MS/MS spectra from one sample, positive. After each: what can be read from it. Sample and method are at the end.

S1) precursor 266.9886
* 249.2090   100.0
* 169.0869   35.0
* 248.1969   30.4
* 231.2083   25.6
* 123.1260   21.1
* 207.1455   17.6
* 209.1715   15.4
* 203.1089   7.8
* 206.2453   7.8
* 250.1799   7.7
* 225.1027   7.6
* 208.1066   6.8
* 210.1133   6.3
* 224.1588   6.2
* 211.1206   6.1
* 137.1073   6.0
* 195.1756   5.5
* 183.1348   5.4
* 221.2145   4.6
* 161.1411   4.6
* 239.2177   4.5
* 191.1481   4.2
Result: Likely inorganic or metal-containing ion. A better scan would help confirm this. RT 4548 s.

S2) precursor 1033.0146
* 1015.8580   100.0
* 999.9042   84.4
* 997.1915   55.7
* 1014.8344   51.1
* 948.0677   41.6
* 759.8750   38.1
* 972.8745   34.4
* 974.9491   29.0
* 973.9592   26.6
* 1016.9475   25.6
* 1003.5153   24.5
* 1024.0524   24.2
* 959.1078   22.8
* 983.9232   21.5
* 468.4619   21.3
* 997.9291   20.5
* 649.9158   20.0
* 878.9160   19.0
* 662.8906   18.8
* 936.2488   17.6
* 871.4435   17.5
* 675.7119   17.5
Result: Best ion formula, uncertain: C67H132NO5+. What was isolated is the M+2 isotope of that ion. RT 4552 s.

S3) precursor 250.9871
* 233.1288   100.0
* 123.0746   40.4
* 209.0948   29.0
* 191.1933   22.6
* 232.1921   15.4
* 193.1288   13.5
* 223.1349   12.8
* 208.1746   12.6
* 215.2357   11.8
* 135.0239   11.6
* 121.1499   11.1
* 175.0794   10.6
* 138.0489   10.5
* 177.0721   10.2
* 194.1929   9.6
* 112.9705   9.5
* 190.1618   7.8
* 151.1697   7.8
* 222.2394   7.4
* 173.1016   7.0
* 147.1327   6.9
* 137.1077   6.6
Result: Likely inorganic or metal-containing ion. A better scan would help confirm this. RT 4559 s.

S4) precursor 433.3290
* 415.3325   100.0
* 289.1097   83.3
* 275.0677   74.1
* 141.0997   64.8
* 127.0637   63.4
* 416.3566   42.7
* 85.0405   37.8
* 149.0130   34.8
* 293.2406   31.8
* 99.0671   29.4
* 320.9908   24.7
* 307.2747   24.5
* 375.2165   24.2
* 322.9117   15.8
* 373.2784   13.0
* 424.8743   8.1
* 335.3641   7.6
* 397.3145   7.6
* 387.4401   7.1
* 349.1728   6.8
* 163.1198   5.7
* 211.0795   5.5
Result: Best ion formula, uncertain: C27H45O4+. A better scan would help confirm this. Some main peaks are unassigned, so the spectrum may be mixed. RT 4567 s.

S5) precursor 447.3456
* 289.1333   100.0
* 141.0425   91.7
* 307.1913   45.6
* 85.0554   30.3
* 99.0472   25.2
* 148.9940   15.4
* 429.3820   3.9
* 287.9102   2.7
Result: Best ion formula, uncertain: C28H47O4+. A better scan would help confirm this. Some main peaks are unassigned, so the spectrum may be mixed. RT 4569 s.

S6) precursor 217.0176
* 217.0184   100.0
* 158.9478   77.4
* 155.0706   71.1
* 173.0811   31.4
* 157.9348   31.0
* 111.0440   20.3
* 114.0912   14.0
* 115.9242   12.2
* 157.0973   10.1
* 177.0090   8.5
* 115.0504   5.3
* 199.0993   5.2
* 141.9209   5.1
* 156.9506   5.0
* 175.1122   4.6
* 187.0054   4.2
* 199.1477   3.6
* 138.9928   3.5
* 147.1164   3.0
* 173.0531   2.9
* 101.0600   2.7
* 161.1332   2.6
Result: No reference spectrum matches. Formula: undetermined. RT 4572 s.

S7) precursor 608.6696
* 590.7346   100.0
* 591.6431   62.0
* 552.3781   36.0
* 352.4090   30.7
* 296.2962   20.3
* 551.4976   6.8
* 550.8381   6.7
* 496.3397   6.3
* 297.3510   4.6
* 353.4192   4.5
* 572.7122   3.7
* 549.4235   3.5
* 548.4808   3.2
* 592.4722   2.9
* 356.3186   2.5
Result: Best ion formula, uncertain: C41H86NO+. A better scan would help confirm this. RT 4574 s.

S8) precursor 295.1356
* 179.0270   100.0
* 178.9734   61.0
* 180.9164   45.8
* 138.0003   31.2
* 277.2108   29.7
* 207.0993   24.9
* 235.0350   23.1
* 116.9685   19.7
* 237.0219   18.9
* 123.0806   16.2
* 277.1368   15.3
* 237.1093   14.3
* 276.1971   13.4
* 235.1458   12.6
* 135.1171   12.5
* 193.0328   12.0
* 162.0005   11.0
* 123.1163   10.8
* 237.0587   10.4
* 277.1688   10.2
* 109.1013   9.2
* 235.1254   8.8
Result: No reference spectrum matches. Formula: undetermined. By mass alone: 135.1171 C10H15+, 123.1163 C9H15+, 109.1013 C8H13+. RT 4574 s.

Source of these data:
Source: Homo sapiens
MS platform: LTQ Orbitrap Velos
Preparation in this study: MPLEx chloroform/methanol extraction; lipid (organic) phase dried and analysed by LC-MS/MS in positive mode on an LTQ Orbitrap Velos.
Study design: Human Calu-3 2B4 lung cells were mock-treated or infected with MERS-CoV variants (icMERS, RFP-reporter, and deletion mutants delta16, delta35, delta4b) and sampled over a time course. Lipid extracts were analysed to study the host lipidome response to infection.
Treatment: mock infection
Time: 0 hours
Method: lipidomics, positive mode
Material: Calu-3 2B4 cells
Study: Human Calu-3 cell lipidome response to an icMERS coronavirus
